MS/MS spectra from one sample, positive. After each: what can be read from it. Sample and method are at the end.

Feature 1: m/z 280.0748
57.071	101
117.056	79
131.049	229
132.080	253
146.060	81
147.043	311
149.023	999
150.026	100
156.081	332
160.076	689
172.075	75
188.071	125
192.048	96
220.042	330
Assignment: Tentative formulas, best first: C12H14N3O3S+ 0.83. The first would be C12H13N3O3S as [M+H]+. Under C12H14N3O3S+: main product ions: 220.042 C11H10NO2S+, 192.048 C10H10NOS+, 188.071 C11H10NO2+, 172.075 C11H10NO+, 160.076 C10H10NO+, 156.081 C11H10N+, 149.023 C8H5O3+, 146.060 C9H8NO+, 132.080 C9H10N+, 131.049 C9H7O+, 117.056 C5H9O3+, 57.071 C4H9+. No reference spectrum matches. RT 1035 s.

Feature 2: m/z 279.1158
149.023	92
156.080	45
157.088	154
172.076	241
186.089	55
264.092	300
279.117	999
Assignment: Tentatively 5-(dimethylamino)-N,N-dimethylnaphthalene-1-sulfonamide, CN(C)c1cccc2c(S(=O)(=O)N(C)C)cccc12 or a related isomer (C14H18N2O2S, [M+H]+). (p = 0.50). RT 1033 s.
Possible structures for C14H18N2O2S [M+H]+ (probability): 5-(dimethylamino)-N,N-dimethylnaphthalene-1-sulfonamide, CN(C)c1cccc2c(S(=O)(=O)N(C)C)cccc12: 0.17 | 5-(dimethylamino)-N-ethylnaphthalene-1-sulfonamide, CCNS(=O)(=O)c1cccc2c(N(C)C)cccc12: 0.17 | something else: 0.66
Peak assignments: 279.117: C14H19N2O2S+ (precursor) | 172.076: C11H10NO+ | 156.080: C11H10N+

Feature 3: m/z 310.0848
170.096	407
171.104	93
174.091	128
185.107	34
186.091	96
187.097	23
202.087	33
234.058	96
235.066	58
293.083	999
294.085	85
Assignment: Reads as calcium adduct ion (CaC9H21N3O4Cl+). (p = 0.51). RT 1030 s.

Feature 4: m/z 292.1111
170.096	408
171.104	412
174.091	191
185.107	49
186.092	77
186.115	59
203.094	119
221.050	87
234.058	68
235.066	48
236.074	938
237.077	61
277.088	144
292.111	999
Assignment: [M+H]+ of C14H17N3O2S; best candidate, uncertain: CC=NNS(=O)(=O)c1cccc2c(N(C)C)cccc12. (p = 0.55). RT 1030 s.
Possible structures for C14H17N3O2S [M+H]+ (probability): CC=NNS(=O)(=O)c1cccc2c(N(C)C)cccc12: 0.55 | something else: 0.45
Peak assignments: 292.111: C14H18N3O2S+ (precursor) | 234.058: C12H12NO2S+ | 186.092: C12H12NO+ | 185.107: C12H13N2+

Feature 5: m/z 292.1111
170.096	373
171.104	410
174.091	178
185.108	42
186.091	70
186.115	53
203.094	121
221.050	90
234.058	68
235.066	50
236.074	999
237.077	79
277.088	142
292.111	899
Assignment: [M+H]+ of C14H17N3O2S; best candidate, uncertain: CC=NNS(=O)(=O)c1cccc2c(N(C)C)cccc12. (p = 0.56). RT 1029 s.
Possible structures for C14H17N3O2S [M+H]+ (probability): CC=NNS(=O)(=O)c1cccc2c(N(C)C)cccc12: 0.56 | something else: 0.44
Peak assignments: 292.111: C14H18N3O2S+ (precursor) | 234.058: C12H12NO2S+ | 186.091: C12H12NO+ | 185.108: C12H13N2+

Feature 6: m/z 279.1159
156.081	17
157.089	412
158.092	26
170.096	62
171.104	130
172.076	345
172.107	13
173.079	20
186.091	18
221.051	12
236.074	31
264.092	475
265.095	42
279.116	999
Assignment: Tentatively 5-(dimethylamino)-N,N-dimethylnaphthalene-1-sulfonamide, CN(C)c1cccc2c(S(=O)(=O)N(C)C)cccc12 or a related isomer (C14H18N2O2S, [M+H]+). (p = 0.51). RT 1031 s.
Possible structures for C14H18N2O2S [M+H]+ (probability): 5-(dimethylamino)-N,N-dimethylnaphthalene-1-sulfonamide, CN(C)c1cccc2c(S(=O)(=O)N(C)C)cccc12: 0.18 | 5-(dimethylamino)-N-ethylnaphthalene-1-sulfonamide, CCNS(=O)(=O)c1cccc2c(N(C)C)cccc12: 0.18 | something else: 0.64
Peak assignments: 279.116: C14H19N2O2S+ (precursor) | 172.076: C11H10NO+

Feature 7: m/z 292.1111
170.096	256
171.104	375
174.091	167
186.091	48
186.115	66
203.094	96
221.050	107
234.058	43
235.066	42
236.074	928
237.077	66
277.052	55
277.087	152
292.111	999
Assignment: [M+H]+ of C14H17N3O2S; best candidate, uncertain: CC=NNS(=O)(=O)c1cccc2c(N(C)C)cccc12. (p = 0.56). RT 1032 s.
Possible structures for C14H17N3O2S [M+H]+ (probability): CC=NNS(=O)(=O)c1cccc2c(N(C)C)cccc12: 0.56 | something else: 0.44
Peak assignments: 292.111: C14H18N3O2S+ (precursor) | 234.058: C12H12NO2S+ | 186.091: C12H12NO+

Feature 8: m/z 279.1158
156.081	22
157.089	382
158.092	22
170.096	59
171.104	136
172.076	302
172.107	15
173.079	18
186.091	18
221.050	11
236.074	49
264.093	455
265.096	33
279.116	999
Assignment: Tentatively 5-(dimethylamino)-N,N-dimethylnaphthalene-1-sulfonamide, CN(C)c1cccc2c(S(=O)(=O)N(C)C)cccc12 or a related isomer (C14H18N2O2S, [M+H]+). Class: Naphthalenes. (p = 0.51). RT 1032 s.
Possible structures for C14H18N2O2S [M+H]+ (probability): 5-(dimethylamino)-N,N-dimethylnaphthalene-1-sulfonamide, CN(C)c1cccc2c(S(=O)(=O)N(C)C)cccc12: 0.18 | 5-(dimethylamino)-N-ethylnaphthalene-1-sulfonamide, CCNS(=O)(=O)c1cccc2c(N(C)C)cccc12: 0.18 | something else: 0.64
Peak assignments: 279.116: C14H19N2O2S+ (precursor) | 172.076: C11H10NO+ | 156.081: C11H10N+

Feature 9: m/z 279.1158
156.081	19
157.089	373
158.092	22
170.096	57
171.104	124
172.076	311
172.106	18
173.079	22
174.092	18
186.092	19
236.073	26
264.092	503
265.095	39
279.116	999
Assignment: Tentatively 5-(dimethylamino)-N,N-dimethylnaphthalene-1-sulfonamide, CN(C)c1cccc2c(S(=O)(=O)N(C)C)cccc12 or a related isomer (C14H18N2O2S, [M+H]+). Class: Naphthalenes. (p = 0.51). RT 1031 s.
Possible structures for C14H18N2O2S [M+H]+ (probability): 5-(dimethylamino)-N,N-dimethylnaphthalene-1-sulfonamide, CN(C)c1cccc2c(S(=O)(=O)N(C)C)cccc12: 0.18 | 5-(dimethylamino)-N-ethylnaphthalene-1-sulfonamide, CCNS(=O)(=O)c1cccc2c(N(C)C)cccc12: 0.18 | something else: 0.64
Peak assignments: 279.116: C14H19N2O2S+ (precursor) | 172.076: C11H10NO+

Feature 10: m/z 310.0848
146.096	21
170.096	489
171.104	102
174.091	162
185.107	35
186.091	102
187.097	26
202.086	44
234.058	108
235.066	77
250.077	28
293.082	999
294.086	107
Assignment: Reads as calcium adduct ion (CaC9H21N3O4Cl+). (p = 0.51). RT 1039 s.

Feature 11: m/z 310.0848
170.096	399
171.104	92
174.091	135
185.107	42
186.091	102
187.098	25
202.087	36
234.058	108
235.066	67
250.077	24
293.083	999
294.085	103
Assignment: Reads as calcium adduct ion (CaC9H21N3O4Cl+). (p = 0.51). RT 1031 s.

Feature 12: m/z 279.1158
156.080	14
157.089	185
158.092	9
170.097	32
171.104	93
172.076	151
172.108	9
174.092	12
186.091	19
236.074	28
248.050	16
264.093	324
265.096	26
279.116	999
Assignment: Tentatively 5-(dimethylamino)-N,N-dimethylnaphthalene-1-sulfonamide, CN(C)c1cccc2c(S(=O)(=O)N(C)C)cccc12 or a related isomer (C14H18N2O2S, [M+H]+). (p = 0.51). RT 1030 s.
Possible structures for C14H18N2O2S [M+H]+ (probability): 5-(dimethylamino)-N,N-dimethylnaphthalene-1-sulfonamide, CN(C)c1cccc2c(S(=O)(=O)N(C)C)cccc12: 0.18 | 5-(dimethylamino)-N-ethylnaphthalene-1-sulfonamide, CCNS(=O)(=O)c1cccc2c(N(C)C)cccc12: 0.18 | something else: 0.64
Peak assignments: 279.116: C14H19N2O2S+ (precursor) | 186.091: C12H12NO+ | 172.076: C11H10NO+ | 156.080: C11H10N+

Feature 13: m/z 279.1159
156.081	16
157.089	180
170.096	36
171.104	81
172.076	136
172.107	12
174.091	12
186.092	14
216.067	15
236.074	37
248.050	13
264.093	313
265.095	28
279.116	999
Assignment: Tentatively 5-(dimethylamino)-N,N-dimethylnaphthalene-1-sulfonamide, CN(C)c1cccc2c(S(=O)(=O)N(C)C)cccc12 or a related isomer (C14H18N2O2S, [M+H]+). (p = 0.51). RT 1030 s.
Possible structures for C14H18N2O2S [M+H]+ (probability): 5-(dimethylamino)-N,N-dimethylnaphthalene-1-sulfonamide, CN(C)c1cccc2c(S(=O)(=O)N(C)C)cccc12: 0.18 | 5-(dimethylamino)-N-ethylnaphthalene-1-sulfonamide, CCNS(=O)(=O)c1cccc2c(N(C)C)cccc12: 0.18 | something else: 0.64
Peak assignments: 279.116: C14H19N2O2S+ (precursor) | 186.092: C12H12NO+ | 172.076: C11H10NO+ | 156.081: C11H10N+

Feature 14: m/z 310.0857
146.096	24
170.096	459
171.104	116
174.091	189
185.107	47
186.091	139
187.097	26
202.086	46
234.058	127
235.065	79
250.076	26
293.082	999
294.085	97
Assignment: Reads as calcium adduct ion (CaC9H21N3O4Cl+). (p = 0.51). RT 1038 s.

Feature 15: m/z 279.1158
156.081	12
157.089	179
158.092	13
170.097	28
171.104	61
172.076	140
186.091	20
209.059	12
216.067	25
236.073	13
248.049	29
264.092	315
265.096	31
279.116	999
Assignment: Tentatively 5-(dimethylamino)-N,N-dimethylnaphthalene-1-sulfonamide, CN(C)c1cccc2c(S(=O)(=O)N(C)C)cccc12 or a related isomer (C14H18N2O2S, [M+H]+). Class: Naphthalenes. (p = 0.51). RT 1039 s.
Possible structures for C14H18N2O2S [M+H]+ (probability): 5-(dimethylamino)-N,N-dimethylnaphthalene-1-sulfonamide, CN(C)c1cccc2c(S(=O)(=O)N(C)C)cccc12: 0.18 | 5-(dimethylamino)-N-ethylnaphthalene-1-sulfonamide, CCNS(=O)(=O)c1cccc2c(N(C)C)cccc12: 0.18 | something else: 0.64
Peak assignments: 279.116: C14H19N2O2S+ (precursor) | 186.091: C12H12NO+ | 172.076: C11H10NO+

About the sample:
Source given for the study: environmental samples
Run details: method: carbonyl derivatization; material: fracking fluid
Project: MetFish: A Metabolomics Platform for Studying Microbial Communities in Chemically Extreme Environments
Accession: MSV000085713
